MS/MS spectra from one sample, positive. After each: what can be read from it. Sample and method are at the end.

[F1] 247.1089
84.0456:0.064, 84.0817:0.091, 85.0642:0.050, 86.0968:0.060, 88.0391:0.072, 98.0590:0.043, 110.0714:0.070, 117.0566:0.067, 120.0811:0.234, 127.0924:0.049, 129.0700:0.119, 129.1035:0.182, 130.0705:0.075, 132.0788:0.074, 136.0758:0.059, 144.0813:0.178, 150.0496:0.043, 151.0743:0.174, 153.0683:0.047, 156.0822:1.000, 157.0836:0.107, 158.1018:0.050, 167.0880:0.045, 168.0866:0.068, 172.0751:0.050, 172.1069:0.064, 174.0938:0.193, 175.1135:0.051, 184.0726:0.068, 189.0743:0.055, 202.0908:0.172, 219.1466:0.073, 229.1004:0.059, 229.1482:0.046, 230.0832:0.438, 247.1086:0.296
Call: Composition C13H15N2O3+; not identified further. A better scan would help confirm this. Elutes at 2.0 min.

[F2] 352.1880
84.0802:0.373 <C5H10N+>, 86.0968:0.368 <C5H12N+>, 110.0724:0.288 <C5H8N3+>, 112.0894:0.086, 116.0684:0.107, 119.0520:0.057, 120.0814:1.000 <C8H10N+>, 121.0849:0.166, 129.1022:0.313 <C6H13N2O+>, 130.0504:0.099 <C5H8NO3+>, 130.1060:0.064, 133.0611:0.099 <C4H9N2O3+>, 136.0758:0.212 <C8H10NO+>, 139.0885:0.091, 159.0920:0.104 <C10H11N2+>, 163.0676:0.070, 164.1202:0.057, 173.0827:0.060, 187.1083:0.081 <C8H15N2O3+>, 188.0735:0.076, 195.1165:0.074 <C15H15+>, 205.1206:0.096, 219.1520:0.888, 220.1502:0.056, 239.1029:0.063 <C11H15N2O4+>, 244.1689:0.081 <C16H22NO+>, 247.1449:0.310 <C14H19N2O2+>, 249.1632:0.218, 251.1462:0.062, 253.1186:0.091 <C12H17N2O4+ loss of C5H9NO>, 256.1010:0.060, 298.1604:0.082, 313.1770:0.079 <C15H25N2O5+ loss of C2HN>, 341.7039:0.058, 345.1986:0.100, 352.1904:0.111 <C17H26N3O5+ (precursor)>
Call: Ion C17H26N3O5+, likely [M+H]+ of C17H25N3O5; structure open. Elutes at 2.1 min.
Ranked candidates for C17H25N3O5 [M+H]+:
Phe-Val-Ser, CC(C)C(NC(=O)C(N)Cc1ccccc1)C(=O)NC(CO)C(=O)O (20%)
Phe-Ser-Val, CC(C)C(NC(=O)C(CO)NC(=O)C(N)Cc1ccccc1)C(=O)O (7%)
Val-Phe-Ser, CC(C)C(N)C(=O)NC(Cc1ccccc1)C(=O)NC(CO)C(=O)O (5%)
CCCC(NC(=O)C(N)Cc1ccccc1)C(=O)NC(CO)C(=O)O (in silico) (3%)
other (65%)

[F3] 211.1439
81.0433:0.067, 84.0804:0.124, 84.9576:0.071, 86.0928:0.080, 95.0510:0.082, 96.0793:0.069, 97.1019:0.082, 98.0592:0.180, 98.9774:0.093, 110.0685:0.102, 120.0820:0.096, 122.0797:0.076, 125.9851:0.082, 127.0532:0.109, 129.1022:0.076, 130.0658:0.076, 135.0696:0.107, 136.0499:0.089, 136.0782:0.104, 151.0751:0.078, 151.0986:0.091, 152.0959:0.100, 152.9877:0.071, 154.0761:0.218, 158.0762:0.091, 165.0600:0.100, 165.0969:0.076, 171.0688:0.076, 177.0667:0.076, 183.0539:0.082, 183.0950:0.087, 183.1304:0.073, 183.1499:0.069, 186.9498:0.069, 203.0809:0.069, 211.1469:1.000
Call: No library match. Formula: undetermined. Losses from the precursor: CO to 183.1499. Small ions: 120.0820 C8H10N+, 97.1019 C7H13+, 84.0804 C5H10N+. Commonly read as 120.0820 (phenylalanine immonium), 84.0804 (lysine or pipecolate immonium), though other structures fit. Elutes at 2.1 min.

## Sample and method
Organism or sample type: Eggerthella lenta
Acquired on: maXis
Preparation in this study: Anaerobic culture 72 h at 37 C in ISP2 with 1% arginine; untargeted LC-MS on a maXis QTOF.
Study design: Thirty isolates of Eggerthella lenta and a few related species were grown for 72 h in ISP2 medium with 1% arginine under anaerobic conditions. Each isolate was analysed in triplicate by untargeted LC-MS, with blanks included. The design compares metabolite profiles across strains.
Sample: time: 72 h; method: maXis; strain: DSM15644; setting: anaerobic, 37 C; medium: ISP2 with 1% arginine
Data set: UCSF E lenta cultures of 30 isolates
